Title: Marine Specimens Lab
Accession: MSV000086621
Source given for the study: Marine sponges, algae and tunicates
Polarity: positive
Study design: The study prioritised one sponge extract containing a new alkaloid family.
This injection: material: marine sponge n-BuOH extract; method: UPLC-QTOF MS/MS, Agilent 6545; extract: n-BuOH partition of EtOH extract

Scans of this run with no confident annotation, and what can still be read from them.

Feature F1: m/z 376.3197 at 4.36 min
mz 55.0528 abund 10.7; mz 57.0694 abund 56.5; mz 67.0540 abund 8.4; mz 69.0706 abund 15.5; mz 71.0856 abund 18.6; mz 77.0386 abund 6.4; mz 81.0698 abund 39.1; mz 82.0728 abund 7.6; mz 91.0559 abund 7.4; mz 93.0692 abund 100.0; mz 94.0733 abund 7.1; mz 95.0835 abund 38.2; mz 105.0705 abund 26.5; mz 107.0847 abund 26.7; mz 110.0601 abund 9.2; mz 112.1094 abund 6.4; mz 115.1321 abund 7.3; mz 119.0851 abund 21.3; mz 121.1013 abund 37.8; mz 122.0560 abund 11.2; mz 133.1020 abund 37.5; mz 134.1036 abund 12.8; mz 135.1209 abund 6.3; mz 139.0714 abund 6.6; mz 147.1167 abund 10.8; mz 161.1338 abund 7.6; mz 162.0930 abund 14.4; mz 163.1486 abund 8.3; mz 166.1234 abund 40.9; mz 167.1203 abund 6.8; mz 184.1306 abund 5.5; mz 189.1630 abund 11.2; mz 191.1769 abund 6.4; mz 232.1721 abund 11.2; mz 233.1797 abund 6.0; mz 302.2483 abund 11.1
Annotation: Tentative composition C24H42NO2+. (p = 0.83).
Assigned peaks: 55.0528 C4H7+; 57.0694 C4H9+; 67.0540 C5H7+; 69.0706 C5H9+; 71.0856 C5H11+; 77.0386 C6H5+; 81.0698 C6H9+; 93.0692 C7H9+; 105.0705 C8H9+; 107.0847 C8H11+; 110.0601 C6H8NO+; 119.0851 C9H11+; 121.1013 C9H13+; 133.1020 C10H13+; 147.1167 C11H15+; 163.1486 C12H19+; 166.1234 C10H16NO+; 189.1630 C14H21+; 302.2483 C20H32NO+

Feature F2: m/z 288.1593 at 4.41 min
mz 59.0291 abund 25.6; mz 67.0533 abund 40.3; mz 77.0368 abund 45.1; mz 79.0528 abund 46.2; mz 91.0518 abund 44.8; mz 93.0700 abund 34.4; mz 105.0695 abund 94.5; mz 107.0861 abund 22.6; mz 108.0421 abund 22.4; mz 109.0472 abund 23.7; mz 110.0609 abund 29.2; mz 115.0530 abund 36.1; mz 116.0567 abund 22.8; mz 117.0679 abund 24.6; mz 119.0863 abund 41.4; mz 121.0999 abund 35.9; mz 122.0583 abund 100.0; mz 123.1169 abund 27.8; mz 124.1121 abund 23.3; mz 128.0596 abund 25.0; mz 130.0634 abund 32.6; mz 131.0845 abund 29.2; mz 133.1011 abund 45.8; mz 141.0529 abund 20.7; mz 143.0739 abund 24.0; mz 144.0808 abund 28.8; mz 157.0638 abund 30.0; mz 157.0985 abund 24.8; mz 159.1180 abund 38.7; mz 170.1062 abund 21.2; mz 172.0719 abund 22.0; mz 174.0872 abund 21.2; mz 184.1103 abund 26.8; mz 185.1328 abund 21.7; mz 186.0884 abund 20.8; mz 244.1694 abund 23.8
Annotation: Tentative composition C17H22NO3+. (p = 0.65).
Assigned peaks: 67.0533 C5H7+; 79.0528 C6H7+; 93.0700 C7H9+; 105.0695 C8H9+; 107.0861 C8H11+; 110.0609 C6H8NO+; 115.0530 C9H7+; 119.0863 C9H11+; 121.0999 C9H13+; 123.1169 C9H15+; 124.1121 C8H14N+; 131.0845 C10H11+; 133.1011 C10H13+; 141.0529 C7H9O3+; 144.0808 C10H10N+; 157.0638 C11H9O+; 159.1180 C12H15+; 184.1103 C13H14N+; 185.1328 C14H17+; 244.1694 C16H22NO+

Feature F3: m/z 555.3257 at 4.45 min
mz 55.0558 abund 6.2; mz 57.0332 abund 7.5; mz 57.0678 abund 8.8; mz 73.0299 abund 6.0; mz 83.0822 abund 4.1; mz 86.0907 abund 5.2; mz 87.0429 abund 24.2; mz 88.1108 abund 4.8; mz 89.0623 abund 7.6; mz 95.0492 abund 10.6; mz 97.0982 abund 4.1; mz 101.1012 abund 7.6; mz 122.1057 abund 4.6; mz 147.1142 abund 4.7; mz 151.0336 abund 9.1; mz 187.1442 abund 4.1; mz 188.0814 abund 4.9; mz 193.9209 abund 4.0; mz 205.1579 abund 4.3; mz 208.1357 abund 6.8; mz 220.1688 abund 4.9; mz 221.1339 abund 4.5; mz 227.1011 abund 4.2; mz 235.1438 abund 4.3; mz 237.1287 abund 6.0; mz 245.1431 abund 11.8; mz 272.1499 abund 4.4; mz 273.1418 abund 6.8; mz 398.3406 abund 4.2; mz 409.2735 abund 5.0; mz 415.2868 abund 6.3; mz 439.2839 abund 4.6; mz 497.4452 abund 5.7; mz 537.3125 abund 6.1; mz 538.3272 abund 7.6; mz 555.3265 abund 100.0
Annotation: Small ions: 88.1108 C5H14N+, 87.0429 C4H7O2+, 57.0332 C3H5O+. Formula: undetermined. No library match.

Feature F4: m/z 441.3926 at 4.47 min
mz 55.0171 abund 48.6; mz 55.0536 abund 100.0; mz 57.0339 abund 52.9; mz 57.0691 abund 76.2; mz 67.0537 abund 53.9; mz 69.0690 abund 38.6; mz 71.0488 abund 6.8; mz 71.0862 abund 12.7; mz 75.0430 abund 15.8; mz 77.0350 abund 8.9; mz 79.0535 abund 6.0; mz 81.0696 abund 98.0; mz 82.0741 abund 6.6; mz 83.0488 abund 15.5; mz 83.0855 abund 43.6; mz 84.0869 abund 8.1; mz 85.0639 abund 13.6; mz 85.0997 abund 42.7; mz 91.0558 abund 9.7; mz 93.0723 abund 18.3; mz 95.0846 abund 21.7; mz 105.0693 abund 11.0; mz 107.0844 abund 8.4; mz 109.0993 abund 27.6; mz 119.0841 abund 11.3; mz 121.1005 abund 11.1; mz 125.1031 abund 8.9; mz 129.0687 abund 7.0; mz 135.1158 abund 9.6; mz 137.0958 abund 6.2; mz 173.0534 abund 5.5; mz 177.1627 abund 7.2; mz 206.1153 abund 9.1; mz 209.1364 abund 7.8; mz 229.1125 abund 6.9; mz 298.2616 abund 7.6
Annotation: Probably MG 24:1, C27H52O4, as [M+H]+. (p = 0.75).
Assigned peaks: 55.0171 C3H3O+; 55.0536 C4H7+; 57.0339 C3H5O+; 57.0691 C4H9+; 67.0537 C5H7+; 69.0690 C5H9+; 71.0488 C4H7O+; 71.0862 C5H11+; 75.0430 C3H7O2+; 79.0535 C6H7+; 81.0696 C6H9+; 83.0488 C5H7O+; 83.0855 C6H11+; 85.0639 C5H9O+; 85.0997 C6H13+; 95.0846 C7H11+; 105.0693 C8H9+; 107.0844 C8H11+; 119.0841 C9H11+; 121.1005 C9H13+; 129.0687 C10H9+; 135.1158 C10H15+; 137.0958 C9H13O+; 177.1627 C13H21+

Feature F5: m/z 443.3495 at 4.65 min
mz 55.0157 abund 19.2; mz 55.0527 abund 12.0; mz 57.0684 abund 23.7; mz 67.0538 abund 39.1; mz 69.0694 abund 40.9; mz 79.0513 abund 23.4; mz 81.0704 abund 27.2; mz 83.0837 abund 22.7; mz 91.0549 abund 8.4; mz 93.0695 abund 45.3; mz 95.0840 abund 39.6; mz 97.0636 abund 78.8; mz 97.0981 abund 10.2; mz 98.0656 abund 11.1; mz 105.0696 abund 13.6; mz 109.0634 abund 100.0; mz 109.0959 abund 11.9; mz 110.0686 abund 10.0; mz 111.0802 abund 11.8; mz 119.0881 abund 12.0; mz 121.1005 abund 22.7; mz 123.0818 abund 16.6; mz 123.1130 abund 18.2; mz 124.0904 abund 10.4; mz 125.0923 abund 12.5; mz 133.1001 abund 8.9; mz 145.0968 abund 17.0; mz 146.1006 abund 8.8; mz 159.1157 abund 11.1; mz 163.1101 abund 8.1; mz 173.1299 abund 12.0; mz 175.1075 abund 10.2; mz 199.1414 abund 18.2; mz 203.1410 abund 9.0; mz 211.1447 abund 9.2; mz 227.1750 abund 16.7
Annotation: Likely formula C29H46O3 ([M+H]+, ion C29H47O3+). (p = 0.72).
Possible structures for C29H46O3 [M+H]+ (probability): Testosterone decanoate, CCCCCCCCCC(=O)OC1CCC2C3CCC4=CC(=O)CCC4(C)C3CCC12C (0.46); CCC(CCC(C)C1CCC2C3CCC4=CC(=O)CCC4(C)C3CCC12C)C(C)C(=O)O (0.03); CC(C)CCCCCCC(=O)OC1CCC2C3CCC4=CC(=O)CCC4(C)C3CCC12C (0.03); none of these (0.48)
Assigned peaks: 55.0527 C4H7+; 57.0684 C4H9+; 67.0538 C5H7+; 69.0694 C5H9+; 81.0704 C6H9+; 91.0549 C7H7+; 93.0695 C7H9+; 95.0840 C7H11+; 97.0636 C6H9O+; 105.0696 C8H9+; 109.0634 C7H9O+; 111.0802 C7H11O+; 121.1005 C9H13+; 123.0818 C8H11O+; 133.1001 C10H13+; 159.1157 C12H15+; 163.1101 C11H15O+; 203.1410 C14H19O+

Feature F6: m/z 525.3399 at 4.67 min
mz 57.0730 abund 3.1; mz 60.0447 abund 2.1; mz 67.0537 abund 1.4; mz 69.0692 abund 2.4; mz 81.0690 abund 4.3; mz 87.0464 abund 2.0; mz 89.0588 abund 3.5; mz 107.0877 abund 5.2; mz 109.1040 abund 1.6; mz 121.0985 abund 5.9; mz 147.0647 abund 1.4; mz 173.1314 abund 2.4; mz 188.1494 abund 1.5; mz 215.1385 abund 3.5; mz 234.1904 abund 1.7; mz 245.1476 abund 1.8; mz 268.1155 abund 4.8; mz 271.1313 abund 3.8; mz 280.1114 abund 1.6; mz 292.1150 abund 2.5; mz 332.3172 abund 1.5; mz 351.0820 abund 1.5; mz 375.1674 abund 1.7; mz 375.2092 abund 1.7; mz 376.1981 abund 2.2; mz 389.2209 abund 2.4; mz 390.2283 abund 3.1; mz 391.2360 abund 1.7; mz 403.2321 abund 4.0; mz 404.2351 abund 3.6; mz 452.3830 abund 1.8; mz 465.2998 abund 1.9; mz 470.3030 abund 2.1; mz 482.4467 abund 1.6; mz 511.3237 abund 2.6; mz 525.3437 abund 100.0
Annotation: Small ions: 89.0588 C4H9O2+, 69.0692 C5H9+, 60.0447 C2H6NO+. Often a marker: 89.0588 (polyethylene glycol unit); isomers are possible. Formula: undetermined. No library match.

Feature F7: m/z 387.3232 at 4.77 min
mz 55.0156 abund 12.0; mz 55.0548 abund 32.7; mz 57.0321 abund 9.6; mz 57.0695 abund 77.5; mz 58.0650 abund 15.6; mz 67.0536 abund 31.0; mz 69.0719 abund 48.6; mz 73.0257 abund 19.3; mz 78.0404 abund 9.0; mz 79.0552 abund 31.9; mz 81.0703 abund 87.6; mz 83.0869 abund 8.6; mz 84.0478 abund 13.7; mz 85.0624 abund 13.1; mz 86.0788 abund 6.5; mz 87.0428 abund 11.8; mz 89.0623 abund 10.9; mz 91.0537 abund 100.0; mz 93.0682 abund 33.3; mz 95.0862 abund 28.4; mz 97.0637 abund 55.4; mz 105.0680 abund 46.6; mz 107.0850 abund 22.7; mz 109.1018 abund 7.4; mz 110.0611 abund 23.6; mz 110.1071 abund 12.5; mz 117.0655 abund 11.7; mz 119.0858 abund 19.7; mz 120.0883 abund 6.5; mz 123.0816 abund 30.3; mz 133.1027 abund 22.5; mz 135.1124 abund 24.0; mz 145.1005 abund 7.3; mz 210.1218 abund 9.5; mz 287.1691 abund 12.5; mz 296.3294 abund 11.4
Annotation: Tentative composition C26H43O2+. (p = 0.64).
Assigned peaks: 55.0548 C4H7+; 57.0321 C3H5O+; 57.0695 C4H9+; 67.0536 C5H7+; 79.0552 C6H7+; 81.0703 C6H9+; 83.0869 C6H11+; 87.0428 C4H7O2+; 91.0537 C7H7+; 95.0862 C7H11+; 97.0637 C6H9O+; 107.0850 C8H11+; 109.1018 C8H13+; 119.0858 C9H11+; 123.0816 C8H11O+; 145.1005 C11H13+

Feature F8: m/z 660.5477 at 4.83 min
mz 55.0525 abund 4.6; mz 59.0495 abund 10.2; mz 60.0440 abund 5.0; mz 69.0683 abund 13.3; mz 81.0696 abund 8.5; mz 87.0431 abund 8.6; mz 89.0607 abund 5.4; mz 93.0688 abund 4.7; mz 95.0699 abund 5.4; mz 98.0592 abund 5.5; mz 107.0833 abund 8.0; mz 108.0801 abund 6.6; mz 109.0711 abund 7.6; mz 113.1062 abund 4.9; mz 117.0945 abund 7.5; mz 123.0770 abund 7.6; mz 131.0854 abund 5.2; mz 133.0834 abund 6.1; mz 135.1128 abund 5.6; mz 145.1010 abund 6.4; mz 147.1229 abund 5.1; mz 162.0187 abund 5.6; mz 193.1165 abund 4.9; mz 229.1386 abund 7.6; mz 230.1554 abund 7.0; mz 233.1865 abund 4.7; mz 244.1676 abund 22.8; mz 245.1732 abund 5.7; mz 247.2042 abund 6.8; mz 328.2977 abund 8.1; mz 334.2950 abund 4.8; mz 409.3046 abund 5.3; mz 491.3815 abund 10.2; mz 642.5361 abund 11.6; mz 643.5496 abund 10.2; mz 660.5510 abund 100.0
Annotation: Neutral losses: H2O to 642.5361. Small ions: 147.1229 C5H15N4O+, 145.1010 C11H13+, 131.0854 C10H11+, 113.1062 C6H13N2+, 89.0607 C4H9O2+, 87.0431 C4H7O2+, 69.0683 C5H9+, 60.0440 C2H6NO+, 59.0495 C3H7O+. Often a marker: 89.0607 (polyethylene glycol unit); isomers are possible. Formula: undetermined. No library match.

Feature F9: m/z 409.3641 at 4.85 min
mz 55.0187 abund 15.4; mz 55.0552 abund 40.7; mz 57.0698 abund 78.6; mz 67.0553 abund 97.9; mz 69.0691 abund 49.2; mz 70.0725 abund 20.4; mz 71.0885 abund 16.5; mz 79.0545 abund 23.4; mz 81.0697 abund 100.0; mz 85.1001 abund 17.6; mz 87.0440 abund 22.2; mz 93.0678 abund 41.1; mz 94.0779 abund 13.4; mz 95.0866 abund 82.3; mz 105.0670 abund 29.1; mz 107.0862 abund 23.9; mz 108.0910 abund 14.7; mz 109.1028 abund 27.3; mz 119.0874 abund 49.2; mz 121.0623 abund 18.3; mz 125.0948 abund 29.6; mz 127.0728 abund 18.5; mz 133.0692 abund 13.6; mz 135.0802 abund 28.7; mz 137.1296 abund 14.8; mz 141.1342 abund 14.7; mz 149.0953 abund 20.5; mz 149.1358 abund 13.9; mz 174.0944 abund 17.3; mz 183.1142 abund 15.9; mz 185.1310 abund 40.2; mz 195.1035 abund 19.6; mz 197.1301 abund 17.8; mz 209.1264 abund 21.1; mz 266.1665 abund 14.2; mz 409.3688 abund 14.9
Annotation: Small ions: 107.0862 C8H11+, 95.0866 C7H11+, 87.0440 C4H7O2+, 85.1001 C6H13+, 81.0697 C6H9+, 79.0545 C6H7+, 69.0691 C5H9+, 67.0553 C5H7+, 57.0698 C4H9+, 55.0552 C4H7+, 55.0187 C3H3O+. Formula: undetermined. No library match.

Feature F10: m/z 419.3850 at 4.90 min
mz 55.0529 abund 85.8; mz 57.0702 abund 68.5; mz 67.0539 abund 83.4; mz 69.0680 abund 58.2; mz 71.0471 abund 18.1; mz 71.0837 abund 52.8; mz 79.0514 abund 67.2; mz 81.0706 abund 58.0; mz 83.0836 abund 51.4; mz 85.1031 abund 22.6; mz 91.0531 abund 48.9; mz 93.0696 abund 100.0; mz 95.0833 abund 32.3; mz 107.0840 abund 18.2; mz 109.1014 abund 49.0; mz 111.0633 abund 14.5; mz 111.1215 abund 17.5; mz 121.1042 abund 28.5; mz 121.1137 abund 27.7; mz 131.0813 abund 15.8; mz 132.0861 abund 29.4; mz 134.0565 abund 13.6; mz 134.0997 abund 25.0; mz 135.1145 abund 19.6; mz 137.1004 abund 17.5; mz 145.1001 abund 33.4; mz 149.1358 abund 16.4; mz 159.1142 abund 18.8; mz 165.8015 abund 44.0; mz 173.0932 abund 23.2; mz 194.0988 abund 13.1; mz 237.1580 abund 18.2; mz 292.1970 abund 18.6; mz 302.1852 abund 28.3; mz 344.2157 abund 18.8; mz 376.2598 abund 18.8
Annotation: Small ions: 109.1014 C8H13+, 81.0706 C6H9+, 57.0702 C4H9+, 55.0529 C4H7+. Candidate ion formulas, none certain: C28H51O2+, score 0.38. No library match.

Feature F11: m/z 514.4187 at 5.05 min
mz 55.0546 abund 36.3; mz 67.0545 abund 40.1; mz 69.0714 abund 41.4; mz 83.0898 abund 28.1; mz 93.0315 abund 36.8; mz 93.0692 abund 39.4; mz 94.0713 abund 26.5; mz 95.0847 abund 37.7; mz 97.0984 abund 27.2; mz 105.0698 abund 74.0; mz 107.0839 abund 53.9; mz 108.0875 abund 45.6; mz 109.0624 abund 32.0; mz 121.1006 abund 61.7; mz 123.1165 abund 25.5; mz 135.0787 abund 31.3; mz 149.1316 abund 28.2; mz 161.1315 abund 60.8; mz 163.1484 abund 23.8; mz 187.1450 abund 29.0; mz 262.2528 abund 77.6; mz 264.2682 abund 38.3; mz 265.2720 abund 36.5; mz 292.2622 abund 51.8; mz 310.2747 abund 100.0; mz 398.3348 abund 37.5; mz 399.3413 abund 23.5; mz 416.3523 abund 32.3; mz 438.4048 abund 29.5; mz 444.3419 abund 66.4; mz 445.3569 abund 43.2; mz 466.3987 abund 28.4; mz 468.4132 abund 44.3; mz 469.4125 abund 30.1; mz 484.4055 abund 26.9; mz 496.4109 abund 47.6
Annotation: Neutral losses: H2O to 496.4109, CH2O2 to 468.4132. Small ions: 163.1484 C12H19+, 105.0698 C8H9+, 67.0545 C5H7+, 55.0546 C4H7+. Candidate ion formulas, none certain: C28H56N3O5+, score 0.23. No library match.

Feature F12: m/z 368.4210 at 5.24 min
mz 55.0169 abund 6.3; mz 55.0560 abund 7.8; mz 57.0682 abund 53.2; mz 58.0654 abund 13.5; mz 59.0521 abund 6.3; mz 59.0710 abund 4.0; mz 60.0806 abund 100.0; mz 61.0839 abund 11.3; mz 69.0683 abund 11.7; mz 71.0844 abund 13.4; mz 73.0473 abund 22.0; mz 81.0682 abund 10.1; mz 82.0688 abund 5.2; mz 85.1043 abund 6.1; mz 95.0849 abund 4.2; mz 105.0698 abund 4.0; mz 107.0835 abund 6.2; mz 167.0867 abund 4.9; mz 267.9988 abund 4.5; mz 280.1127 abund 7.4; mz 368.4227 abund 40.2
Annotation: [M]+ of C25H54N; probably docosyl(trimethyl)azanium, CCCCCCCCCCCCCCCCCCCCCC[N+](C)(C)C or a near isomer. A better scan would help confirm this. (p = 0.72).
Possible structures for C25H54N [M]+ (probability): docosyl(trimethyl)azanium, CCCCCCCCCCCCCCCCCCCCCC[N+](C)(C)C (0.72); none of these (0.28)
Assigned peaks: 58.0654 C3H8N+; 60.0806 C3H10N+; 71.0844 C5H11+; 368.4227 precursor

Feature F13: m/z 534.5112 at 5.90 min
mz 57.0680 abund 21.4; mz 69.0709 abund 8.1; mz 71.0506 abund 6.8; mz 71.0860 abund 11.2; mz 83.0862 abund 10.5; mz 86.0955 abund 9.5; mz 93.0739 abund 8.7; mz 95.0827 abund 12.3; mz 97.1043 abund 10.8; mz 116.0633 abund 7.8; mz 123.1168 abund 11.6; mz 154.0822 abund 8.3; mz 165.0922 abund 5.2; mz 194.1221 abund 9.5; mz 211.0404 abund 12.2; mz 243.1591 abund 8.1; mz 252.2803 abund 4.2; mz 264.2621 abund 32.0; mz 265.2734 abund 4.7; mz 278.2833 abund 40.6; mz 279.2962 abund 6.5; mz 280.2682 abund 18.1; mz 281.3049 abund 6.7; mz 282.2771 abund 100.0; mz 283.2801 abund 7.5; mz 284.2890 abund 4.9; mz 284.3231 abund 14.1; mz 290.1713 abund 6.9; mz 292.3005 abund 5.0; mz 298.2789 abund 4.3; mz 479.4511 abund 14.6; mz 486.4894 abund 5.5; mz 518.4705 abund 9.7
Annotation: Small ions: 123.1168 C9H15+, 86.0955 C5H12N+, 83.0862 C6H11+, 71.0860 C5H11+, 71.0506 C4H7O+, 69.0709 C5H9+. Formula: undetermined. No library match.

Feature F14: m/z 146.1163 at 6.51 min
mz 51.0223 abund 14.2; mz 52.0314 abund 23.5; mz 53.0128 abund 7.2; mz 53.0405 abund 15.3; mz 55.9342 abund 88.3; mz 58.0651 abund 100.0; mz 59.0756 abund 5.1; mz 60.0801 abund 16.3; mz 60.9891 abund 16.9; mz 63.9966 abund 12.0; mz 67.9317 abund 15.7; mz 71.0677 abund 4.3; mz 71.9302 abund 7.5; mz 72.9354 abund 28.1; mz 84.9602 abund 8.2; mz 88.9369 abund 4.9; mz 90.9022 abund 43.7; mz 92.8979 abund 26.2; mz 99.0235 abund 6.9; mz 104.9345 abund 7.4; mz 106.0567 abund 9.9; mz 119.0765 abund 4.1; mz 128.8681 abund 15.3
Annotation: Tentative composition C7H16NO2+. Some main peaks are unassigned, so the spectrum may be mixed.
